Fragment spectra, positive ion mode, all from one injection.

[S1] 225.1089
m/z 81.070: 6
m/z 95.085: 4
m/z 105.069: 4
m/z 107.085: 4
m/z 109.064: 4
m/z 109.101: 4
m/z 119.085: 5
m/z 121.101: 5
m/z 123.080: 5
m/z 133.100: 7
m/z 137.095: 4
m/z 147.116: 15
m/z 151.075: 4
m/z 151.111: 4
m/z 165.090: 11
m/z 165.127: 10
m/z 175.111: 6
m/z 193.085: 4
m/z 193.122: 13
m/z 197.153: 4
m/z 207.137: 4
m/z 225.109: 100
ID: Likely formula C10H18O4 ([M+Na]+, ion C10H18NaO4+). Estimated probability 0.74. RT 8.9 min.
Peak formulas, by exact mass: 81.070: C6H9+ | 95.085: C7H11+ | 105.069: C8H9+ | 107.085: C8H11+ | 109.064: C7H9O+ | 109.101: C8H13+ | 119.085: C9H11+ | 121.101: C9H13+ | 123.080: C8H11O+ | 133.100: C10H13+ (H5NaO4 lost) | 137.095: C9H13O+ (CH5NaO3 lost) | 151.075: C9H11O2+ (CH7NaO2 lost) | 151.111: C10H15O+ (H3NaO3 lost) | 165.090: C10H13O2+ (H5NaO2 lost) | 225.109: C10H18NaO4+ precursor

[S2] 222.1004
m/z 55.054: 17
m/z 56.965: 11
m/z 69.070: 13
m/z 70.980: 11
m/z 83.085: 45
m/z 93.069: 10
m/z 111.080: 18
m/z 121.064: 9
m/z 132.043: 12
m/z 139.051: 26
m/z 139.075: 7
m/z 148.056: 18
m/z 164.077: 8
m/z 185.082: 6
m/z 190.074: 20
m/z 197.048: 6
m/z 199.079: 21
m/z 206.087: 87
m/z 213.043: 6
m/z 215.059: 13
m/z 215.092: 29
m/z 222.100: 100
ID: Losses from the precursor: CH4O to 190.074. By mass alone: 111.080 C7H11O+, 93.069 C7H9+, 83.085 C6H11+, 69.070 C5H9+, 55.054 C4H7+. RT 8.9 min.

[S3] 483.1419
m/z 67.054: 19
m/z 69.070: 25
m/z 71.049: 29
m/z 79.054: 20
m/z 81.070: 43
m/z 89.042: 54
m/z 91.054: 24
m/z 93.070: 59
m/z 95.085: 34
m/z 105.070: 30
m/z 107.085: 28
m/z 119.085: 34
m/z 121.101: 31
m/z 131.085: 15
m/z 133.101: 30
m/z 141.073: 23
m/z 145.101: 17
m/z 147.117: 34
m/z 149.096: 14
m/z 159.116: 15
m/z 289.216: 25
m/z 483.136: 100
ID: By mass alone: 159.116 C12H15+, 149.096 C10H13O+, 147.117 C11H15+, 133.101 C10H13+, 131.085 C10H11+, 121.101 C9H13+, 119.085 C9H11+, 107.085 C8H11+, 105.070 C8H9+, 95.085 C7H11+, 93.070 C7H9+, 91.054 C7H7+, 81.070 C6H9+, 79.054 C6H7+, 71.049 C4H7O+, 69.070 C5H9+, 67.054 C5H7+. RT 9.1 min.

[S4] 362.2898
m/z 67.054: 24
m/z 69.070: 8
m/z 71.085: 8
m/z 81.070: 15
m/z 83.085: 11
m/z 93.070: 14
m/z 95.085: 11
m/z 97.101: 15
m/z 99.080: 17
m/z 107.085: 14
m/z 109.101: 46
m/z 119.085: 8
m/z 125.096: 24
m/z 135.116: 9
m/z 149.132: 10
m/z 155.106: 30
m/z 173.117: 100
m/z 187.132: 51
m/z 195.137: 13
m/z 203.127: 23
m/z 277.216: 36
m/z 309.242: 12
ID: Likely formula C19H36O5 ([M+NH4]+, ion C19H40NO5+). Class: Fatty Acyls. Estimated probability 0.98. RT 9.1 min.
Peak formulas, by exact mass: 67.054: C5H7+ | 69.070: C5H9+ | 71.085: C5H11+ | 81.070: C6H9+ | 83.085: C6H11+ | 93.070: C7H9+ | 95.085: C7H11+ | 97.101: C7H13+ | 99.080: C6H11O+ | 107.085: C8H11+ | 109.101: C8H13+ | 119.085: C9H11+ | 125.096: C8H13O+ | 135.116: C10H15+ | 149.132: C11H17+ | 155.106: C9H15O2+ | 173.117: C9H17O3+ | 187.132: C10H19O3+ | 195.137: C12H19O2+ | 203.127: C10H19O4+ | 277.216: C18H29O2+ (CH11NO3 lost) | 309.242: C19H33O3+ (2 H2O + NH3 lost)

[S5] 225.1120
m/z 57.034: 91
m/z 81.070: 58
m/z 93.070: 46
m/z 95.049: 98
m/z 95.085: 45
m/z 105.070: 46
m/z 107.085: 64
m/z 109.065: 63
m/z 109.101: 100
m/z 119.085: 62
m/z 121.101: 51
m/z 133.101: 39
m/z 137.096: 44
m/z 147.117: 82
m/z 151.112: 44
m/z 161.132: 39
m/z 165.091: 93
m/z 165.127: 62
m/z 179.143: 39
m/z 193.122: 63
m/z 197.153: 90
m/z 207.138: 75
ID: Tentative composition C12H17O4+. Possibly formed in the source. Estimated probability 0.79. RT 9.2 min.
Peak formulas, by exact mass: 57.034: C3H5O+ | 81.070: C6H9+ | 93.070: C7H9+ | 95.049: C6H7O+ | 95.085: C7H11+ | 105.070: C8H9+ | 107.085: C8H11+ | 109.065: C7H9O+ | 109.101: C8H13+ | 119.085: C9H11+ | 121.101: C9H13+ | 133.101: C10H13+ (C2H4O4 lost) | 137.096: C9H13O+ (C3H4O3 lost) | 147.117: C11H15+ (CH2O4 lost) | 151.112: C10H15O+ (C2H2O3 lost) | 165.091: C10H13O2+ (C2H4O2 lost)

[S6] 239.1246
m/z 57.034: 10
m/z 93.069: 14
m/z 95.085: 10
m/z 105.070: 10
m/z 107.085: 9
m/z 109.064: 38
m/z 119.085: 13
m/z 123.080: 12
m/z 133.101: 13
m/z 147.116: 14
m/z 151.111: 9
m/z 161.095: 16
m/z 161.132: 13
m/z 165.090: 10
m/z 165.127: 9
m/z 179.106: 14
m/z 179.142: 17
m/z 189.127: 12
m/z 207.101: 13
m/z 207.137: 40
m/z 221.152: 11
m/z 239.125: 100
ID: Likely formula C11H20O4 ([M+Na]+, ion C11H20NaO4+). Estimated probability 0.91. RT 9.2 min.
Peak formulas, by exact mass: 57.034: C3H5O+ | 93.069: C7H9+ | 95.085: C7H11+ | 105.070: C8H9+ | 107.085: C8H11+ | 109.064: C7H9O+ | 119.085: C9H11+ | 123.080: C8H11O+ | 133.101: C10H13+ | 147.116: C11H15+ (H5NaO4 lost) | 151.111: C10H15O+ (CH5NaO3 lost) | 161.095: C11H13O+ (H7NaO3 lost) | 165.090: C10H13O2+ (CH7NaO2 lost) | 165.127: C11H17O+ (H3NaO3 lost) | 179.106: C11H15O2+ (H5NaO2 lost) | 239.125: C11H20NaO4+ precursor

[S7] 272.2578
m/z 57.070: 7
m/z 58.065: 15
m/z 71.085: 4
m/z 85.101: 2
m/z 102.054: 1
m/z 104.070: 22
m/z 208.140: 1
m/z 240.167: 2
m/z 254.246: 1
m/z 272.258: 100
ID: Tentatively 2-(Dodecyldimethylammonio)acetate, CCCCCCCCCCCC[N+](C)(C)CC(=O)[O-] or a related isomer (C16H33NO2, [M+H]+). Class: Carboxylic acids and derivatives. Estimated probability 0.67. RT 9.3 min.
Ranked candidates for C16H33NO2 [M+H]+: 2-(Dodecyldimethylammonio)acetate, CCCCCCCCCCCC[N+](C)(C)CC(=O)[O-], p=0.67 | not listed, p=0.33
Peak formulas, by exact mass: 57.070: C4H9+ | 58.065: C3H8N+ | 71.085: C5H11+ | 85.101: C6H13+ | 104.070: C4H10NO2+ | 272.258: C16H34NO2+ precursor

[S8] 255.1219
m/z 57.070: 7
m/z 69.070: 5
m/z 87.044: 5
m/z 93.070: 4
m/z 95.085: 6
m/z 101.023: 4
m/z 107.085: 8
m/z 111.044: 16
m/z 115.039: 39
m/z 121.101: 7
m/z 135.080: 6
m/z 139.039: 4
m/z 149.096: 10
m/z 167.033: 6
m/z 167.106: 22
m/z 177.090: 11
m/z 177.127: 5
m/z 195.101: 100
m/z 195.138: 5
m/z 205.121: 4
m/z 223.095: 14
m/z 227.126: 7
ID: Likely formula C13H18O5 ([M+H]+, ion C13H19O5+). Estimated probability 0.87. RT 9.3 min.
Peak formulas, by exact mass: 57.070: C4H9+ | 69.070: C5H9+ | 87.044: C4H7O2+ | 93.070: C7H9+ | 95.085: C7H11+ | 107.085: C8H11+ | 111.044: C6H7O2+ | 115.039: C5H7O3+ | 121.101: C9H13+ | 135.080: C9H11O+ | 139.039: C7H7O3+ | 149.096: C10H13O+ | 167.033: C8H7O4+ (C5H12O lost) | 167.106: C10H15O2+ (C3H4O3 lost) | 177.090: C11H13O2+ (C2H6O3 lost) | 177.127: C12H17O+ (CH2O4 lost) | 195.101: C11H15O3+ (C2H4O2 lost) | 223.095: C12H15O4+ (CH4O lost)

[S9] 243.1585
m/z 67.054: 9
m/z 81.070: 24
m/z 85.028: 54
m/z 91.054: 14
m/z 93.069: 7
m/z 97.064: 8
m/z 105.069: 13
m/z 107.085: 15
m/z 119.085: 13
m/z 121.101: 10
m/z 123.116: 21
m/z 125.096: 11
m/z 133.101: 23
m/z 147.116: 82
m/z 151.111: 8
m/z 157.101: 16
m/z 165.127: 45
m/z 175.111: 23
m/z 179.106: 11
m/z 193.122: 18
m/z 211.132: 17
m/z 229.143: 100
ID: Tentatively the lipid FA 12:2;O2 methyl ester (C13H22O4, [M+H]+). Estimated probability 0.53. RT 9.4 min.
Peak formulas, by exact mass: 67.054: C5H7+ | 81.070: C6H9+ | 85.028: C4H5O2+ | 91.054: C7H7+ | 93.069: C7H9+ | 97.064: C6H9O+ | 105.069: C8H9+ | 107.085: C8H11+ | 119.085: C9H11+ | 121.101: C9H13+ | 123.116: C9H15+ | 125.096: C8H13O+ | 133.101: C10H13+ | 147.116: C11H15+ (C2H8O4 lost) | 151.111: C10H15O+ (C3H8O3 lost) | 157.101: C12H13+ (CH10O4 lost) | 165.127: C11H17O+ (C2H6O3 lost) | 175.111: C12H15O+ (CH8O3 lost) | 179.106: C11H15O2+ (C2H8O2 lost) | 193.122: C12H17O2+ (CH6O2 lost) | 211.132: C12H19O3+ (CH4O lost) | 229.143: C12H21O4+ (CH2 lost)

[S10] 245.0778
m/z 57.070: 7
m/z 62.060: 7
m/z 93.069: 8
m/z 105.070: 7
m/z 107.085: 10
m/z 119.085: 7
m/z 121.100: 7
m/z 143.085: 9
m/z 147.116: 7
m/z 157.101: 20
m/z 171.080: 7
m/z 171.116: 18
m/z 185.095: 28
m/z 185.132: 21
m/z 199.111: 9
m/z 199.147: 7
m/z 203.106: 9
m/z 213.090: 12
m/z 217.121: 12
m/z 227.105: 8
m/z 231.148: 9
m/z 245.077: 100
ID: Tentative composition C12H14NaO4+. RT 9.4 min.

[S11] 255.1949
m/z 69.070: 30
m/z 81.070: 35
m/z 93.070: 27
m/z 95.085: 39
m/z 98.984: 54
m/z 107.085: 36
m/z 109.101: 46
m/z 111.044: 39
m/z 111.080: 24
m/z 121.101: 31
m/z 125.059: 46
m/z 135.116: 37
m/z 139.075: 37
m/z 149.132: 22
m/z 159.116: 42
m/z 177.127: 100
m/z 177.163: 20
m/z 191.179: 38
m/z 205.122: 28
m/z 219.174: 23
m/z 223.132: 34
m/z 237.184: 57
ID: Likely formula C15H26O3 ([M+H]+, ion C15H27O3+). Estimated probability 0.78. RT 9.5 min.
Peak formulas, by exact mass: 69.070: C5H9+ | 81.070: C6H9+ | 93.070: C7H9+ | 95.085: C7H11+ | 107.085: C8H11+ | 109.101: C8H13+ | 111.044: C6H7O2+ | 111.080: C7H11O+ | 121.101: C9H13+ | 125.059: C7H9O2+ | 135.116: C10H15+ | 139.075: C8H11O2+ | 149.132: C11H17+ | 159.116: C12H15+ (C3H12O3 lost) | 177.127: C12H17O+ (C3H10O2 lost) | 177.163: C13H21+ (C2H6O3 lost) | 191.179: C14H23+ (CH2O2 + H2O lost) | 219.174: C15H23O+ (2 H2O lost) | 237.184: C15H25O2+ (H2O lost)

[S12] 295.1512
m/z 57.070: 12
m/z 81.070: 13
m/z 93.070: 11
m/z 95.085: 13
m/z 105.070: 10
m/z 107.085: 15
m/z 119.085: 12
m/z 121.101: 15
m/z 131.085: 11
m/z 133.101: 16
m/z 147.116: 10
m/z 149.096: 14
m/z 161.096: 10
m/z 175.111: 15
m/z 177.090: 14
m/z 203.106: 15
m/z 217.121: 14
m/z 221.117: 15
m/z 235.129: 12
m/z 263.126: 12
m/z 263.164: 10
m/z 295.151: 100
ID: Likely formula C14H24O5 ([M+Na]+, ion C14H24NaO5+). This ion alone may not settle the call. Estimated probability 0.83. RT 9.6 min.
Peak formulas, by exact mass: 57.070: C4H9+ | 81.070: C6H9+ | 93.070: C7H9+ | 95.085: C7H11+ | 105.070: C8H9+ | 107.085: C8H11+ | 119.085: C9H11+ | 121.101: C9H13+ | 131.085: C10H11+ | 133.101: C10H13+ | 147.116: C11H15+ | 149.096: C10H13O+ | 161.096: C11H13O+ | 175.111: C12H15O+ | 177.090: C11H13O2+ | 203.106: C13H15O2+ (CH9NaO3 lost) | 217.121: C14H17O2+ (H7NaO3 lost) | 221.117: C13H17O3+ (CH7NaO2 lost) | 295.151: C14H24NaO5+ precursor

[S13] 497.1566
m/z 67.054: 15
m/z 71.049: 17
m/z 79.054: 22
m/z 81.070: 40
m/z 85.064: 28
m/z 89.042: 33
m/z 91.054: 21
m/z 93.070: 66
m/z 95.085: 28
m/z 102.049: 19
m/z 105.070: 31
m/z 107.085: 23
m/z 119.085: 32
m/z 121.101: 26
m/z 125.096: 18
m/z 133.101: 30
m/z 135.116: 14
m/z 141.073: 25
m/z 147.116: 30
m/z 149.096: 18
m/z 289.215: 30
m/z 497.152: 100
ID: By mass alone: 149.096 C10H13O+, 147.116 C11H15+, 135.116 C10H15+, 133.101 C10H13+, 125.096 C8H13O+, 121.101 C9H13+, 119.085 C9H11+, 107.085 C8H11+, 105.070 C8H9+, 95.085 C7H11+, 93.070 C7H9+, 91.054 C7H7+, 85.064 C5H9O+, 81.070 C6H9+, 79.054 C6H7+, 71.049 C4H7O+, 67.054 C5H7+. Candidate ion formulas, none certain: C22H29N2O9S+ (100% of fragment height). RT 9.6 min.

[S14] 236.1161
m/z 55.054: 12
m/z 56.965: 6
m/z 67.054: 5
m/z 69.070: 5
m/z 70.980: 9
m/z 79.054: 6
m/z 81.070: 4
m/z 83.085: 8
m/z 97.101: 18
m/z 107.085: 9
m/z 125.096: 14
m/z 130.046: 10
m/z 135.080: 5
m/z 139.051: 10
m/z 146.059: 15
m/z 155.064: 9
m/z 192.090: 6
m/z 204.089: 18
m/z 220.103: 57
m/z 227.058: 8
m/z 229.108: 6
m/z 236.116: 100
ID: Losses from the precursor: CH4O to 204.089. By mass alone: 125.096 C8H13O+, 107.085 C8H11+, 97.101 C7H13+, 83.085 C6H11+, 81.070 C6H9+, 79.054 C6H7+, 69.070 C5H9+, 67.054 C5H7+, 55.054 C4H7+. RT 9.6 min.

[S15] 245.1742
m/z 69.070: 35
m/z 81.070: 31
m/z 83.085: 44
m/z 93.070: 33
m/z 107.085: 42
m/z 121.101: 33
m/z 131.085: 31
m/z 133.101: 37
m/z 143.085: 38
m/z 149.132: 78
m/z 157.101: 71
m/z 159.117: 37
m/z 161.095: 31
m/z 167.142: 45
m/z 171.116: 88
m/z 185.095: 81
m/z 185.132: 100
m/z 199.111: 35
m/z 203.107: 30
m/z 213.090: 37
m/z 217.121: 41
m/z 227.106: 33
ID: Composition C13H25O4+; not identified further. Estimated probability 0.99. RT 9.7 min.
Peak formulas, by exact mass: 69.070: C5H9+ | 81.070: C6H9+ | 83.085: C6H11+ | 93.070: C7H9+ | 107.085: C8H11+ | 121.101: C9H13+ | 131.085: C10H11+ | 133.101: C10H13+ | 143.085: C11H11+ | 149.132: C11H17+ (C2H8O4 lost) | 157.101: C12H13+ (CH12O4 lost) | 159.117: C12H15+ (CH10O4 lost) | 161.095: C11H13O+ (C2H12O3 lost) | 167.142: C11H19O+ (C2H6O3 lost)

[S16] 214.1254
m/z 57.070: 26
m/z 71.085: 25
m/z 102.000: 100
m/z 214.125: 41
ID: [M+H]+ of C11H19NOS, probably Octhilinone, CCCCCCCCn1sccc1=O. Estimated probability 0.73. RT 9.8 min.
Ranked candidates for C11H19NOS [M+H]+: Octhilinone, CCCCCCCCn1sccc1=O, p=0.73 | not listed, p=0.27
Peak formulas, by exact mass: 57.070: C4H9+ from *CCCC | 71.085: C5H11+ from *CCCCC | 102.000: C3H4NOS+ | 214.125: C11H20NOS+ precursor

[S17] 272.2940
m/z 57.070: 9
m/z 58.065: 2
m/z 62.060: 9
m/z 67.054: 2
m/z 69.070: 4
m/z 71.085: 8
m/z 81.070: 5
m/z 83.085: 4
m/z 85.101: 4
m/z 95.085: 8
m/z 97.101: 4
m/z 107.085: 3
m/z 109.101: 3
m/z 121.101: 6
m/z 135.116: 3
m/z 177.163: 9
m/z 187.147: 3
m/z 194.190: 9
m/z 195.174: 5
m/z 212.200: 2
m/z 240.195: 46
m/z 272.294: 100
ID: Composition C17H38NO+; not identified further. A better scan would help confirm this. RT 9.9 min.

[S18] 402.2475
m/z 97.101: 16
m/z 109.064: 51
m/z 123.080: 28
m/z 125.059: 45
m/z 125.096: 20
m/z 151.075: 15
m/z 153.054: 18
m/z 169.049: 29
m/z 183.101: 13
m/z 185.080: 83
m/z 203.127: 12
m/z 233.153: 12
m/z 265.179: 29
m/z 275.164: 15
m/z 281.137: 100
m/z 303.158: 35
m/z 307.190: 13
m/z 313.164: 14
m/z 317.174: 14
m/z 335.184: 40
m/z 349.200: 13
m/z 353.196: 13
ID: Likely formula C20H32O7 ([M+NH4]+, ion C20H36NO7+). Estimated probability 0.82. RT 10.0 min.
Peak formulas, by exact mass: 97.101: C7H13+ | 109.064: C7H9O+ | 123.080: C8H11O+ | 125.059: C7H9O2+ | 125.096: C8H13O+ | 151.075: C9H11O2+ | 153.054: C8H9O3+ | 169.049: C8H9O4+ | 183.101: C10H15O3+ | 185.080: C9H13O4+ | 203.127: C10H19O4+ | 265.179: C16H25O3+ | 303.158: C18H23O4+ (C2H13NO3 lost) | 313.164: C16H25O6+ (C4H11NO lost) | 317.174: C19H25O4+ (CH11NO3 lost) | 335.184: C19H27O5+ (CH9NO2 lost) | 349.200: C20H29O5+ (2 H2O + NH3 lost)

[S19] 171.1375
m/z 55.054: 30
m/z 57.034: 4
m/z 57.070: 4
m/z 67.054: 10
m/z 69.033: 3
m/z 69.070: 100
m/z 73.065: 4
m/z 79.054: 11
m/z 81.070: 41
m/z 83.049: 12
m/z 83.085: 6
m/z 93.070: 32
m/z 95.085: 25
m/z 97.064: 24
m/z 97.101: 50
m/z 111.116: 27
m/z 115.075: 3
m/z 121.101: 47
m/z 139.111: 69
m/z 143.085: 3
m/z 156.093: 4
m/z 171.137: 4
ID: Tentatively the lipid FA 9:1 methyl ester (C10H18O2, [M+H]+). Estimated probability 0.52. RT 10.1 min.
Peak formulas, by exact mass: 55.054: C4H7+ | 57.070: C4H9+ | 67.054: C5H7+ | 69.070: C5H9+ | 79.054: C6H7+ (C4H12O2 lost) | 81.070: C6H9+ (C4H10O2 lost) | 83.049: C5H7O+ (C5H12O lost) | 83.085: C6H11+ (C4H8O2 lost) | 93.070: C7H9+ (C3H10O2 lost) | 95.085: C7H11+ (C3H8O2 lost) | 97.064: C6H9O+ (C4H10O lost) | 97.101: C7H13+ (C3H6O2 lost) | 111.116: C8H15+ (C2H4O2 lost) | 121.101: C9H13+ (CH6O2 lost) | 139.111: C9H15O+ (CH4O lost) | 171.137: C10H19O2+ precursor

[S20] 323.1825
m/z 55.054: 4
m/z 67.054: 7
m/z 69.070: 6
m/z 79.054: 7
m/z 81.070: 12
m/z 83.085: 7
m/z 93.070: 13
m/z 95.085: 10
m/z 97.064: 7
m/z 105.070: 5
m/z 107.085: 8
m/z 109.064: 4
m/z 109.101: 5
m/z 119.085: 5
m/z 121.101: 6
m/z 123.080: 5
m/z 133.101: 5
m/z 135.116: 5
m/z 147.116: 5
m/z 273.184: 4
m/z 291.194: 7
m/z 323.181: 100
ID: Likely formula C16H28O5 ([M+Na]+, ion C16H28NaO5+). This ion alone may not settle the call. Estimated probability 0.82. RT 10.1 min.
Peak formulas, by exact mass: 55.054: C4H7+ | 67.054: C5H7+ | 69.070: C5H9+ | 79.054: C6H7+ | 81.070: C6H9+ | 83.085: C6H11+ | 93.070: C7H9+ | 95.085: C7H11+ | 97.064: C6H9O+ | 105.070: C8H9+ | 107.085: C8H11+ | 109.064: C7H9O+ | 109.101: C8H13+ | 119.085: C9H11+ | 121.101: C9H13+ | 123.080: C8H11O+ | 133.101: C10H13+ | 135.116: C10H15+ | 147.116: C11H15+ | 323.181: C16H28NaO5+ precursor

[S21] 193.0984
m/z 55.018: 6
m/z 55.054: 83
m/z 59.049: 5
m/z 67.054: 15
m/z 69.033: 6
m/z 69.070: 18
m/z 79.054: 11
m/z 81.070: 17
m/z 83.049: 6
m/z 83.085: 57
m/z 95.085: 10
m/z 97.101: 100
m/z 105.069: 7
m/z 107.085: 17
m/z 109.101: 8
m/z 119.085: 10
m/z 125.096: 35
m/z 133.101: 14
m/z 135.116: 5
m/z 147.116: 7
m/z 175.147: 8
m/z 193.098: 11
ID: Tentative composition C10H18KO+. This ion alone may not settle the call. Estimated probability 0.82. RT 10.2 min.
Peak formulas, by exact mass: 55.018: C3H3O+ | 55.054: C4H7+ | 59.049: C3H7O+ | 67.054: C5H7+ | 69.033: C4H5O+ | 69.070: C5H9+ | 79.054: C6H7+ | 81.070: C6H9+ | 83.049: C5H7O+ | 83.085: C6H11+ | 95.085: C7H11+ (C3H7KO lost) | 97.101: C7H13+ (C3H5KO lost) | 107.085: C8H11+ (C2H7KO lost) | 109.101: C8H13+ (C2H5KO lost) | 125.096: C8H13O+ (C2H5K lost) | 135.116: C10H15+ (H3KO lost) | 193.098: C10H18KO+ precursor

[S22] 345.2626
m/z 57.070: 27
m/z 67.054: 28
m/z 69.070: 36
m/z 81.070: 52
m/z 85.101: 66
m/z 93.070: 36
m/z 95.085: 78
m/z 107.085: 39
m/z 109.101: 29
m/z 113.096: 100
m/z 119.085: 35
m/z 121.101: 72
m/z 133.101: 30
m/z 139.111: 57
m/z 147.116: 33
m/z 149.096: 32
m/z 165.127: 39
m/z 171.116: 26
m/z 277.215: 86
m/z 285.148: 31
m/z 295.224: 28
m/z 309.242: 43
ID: Tentatively the lipid FA 18:1;O3 methyl ester (C19H36O5, [M+H]+). Estimated probability 0.51. RT 10.3 min.
Peak formulas, by exact mass: 57.070: C4H9+ | 67.054: C5H7+ | 69.070: C5H9+ | 81.070: C6H9+ | 85.101: C6H13+ | 93.070: C7H9+ | 95.085: C7H11+ | 107.085: C8H11+ | 109.101: C8H13+ | 113.096: C7H13O+ | 119.085: C9H11+ | 121.101: C9H13+ | 133.101: C10H13+ | 139.111: C9H15O+ | 147.116: C11H15+ | 149.096: C10H13O+ | 165.127: C11H17O+ | 171.116: C13H15+ | 277.215: C18H29O2+ (CH8O3 lost) | 309.242: C19H33O3+ (2 H2O lost)

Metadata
Source given for the study: environmental samples
Preparation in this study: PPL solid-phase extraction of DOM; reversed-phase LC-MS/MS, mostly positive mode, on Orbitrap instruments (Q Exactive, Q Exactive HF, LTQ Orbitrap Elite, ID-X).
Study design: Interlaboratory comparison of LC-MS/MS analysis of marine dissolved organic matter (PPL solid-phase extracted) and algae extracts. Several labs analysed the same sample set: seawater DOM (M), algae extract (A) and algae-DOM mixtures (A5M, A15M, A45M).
Method: laboratory 16
Material: algae extract 45% in marine DOM
Extract: PPL solid-phase extraction
Study: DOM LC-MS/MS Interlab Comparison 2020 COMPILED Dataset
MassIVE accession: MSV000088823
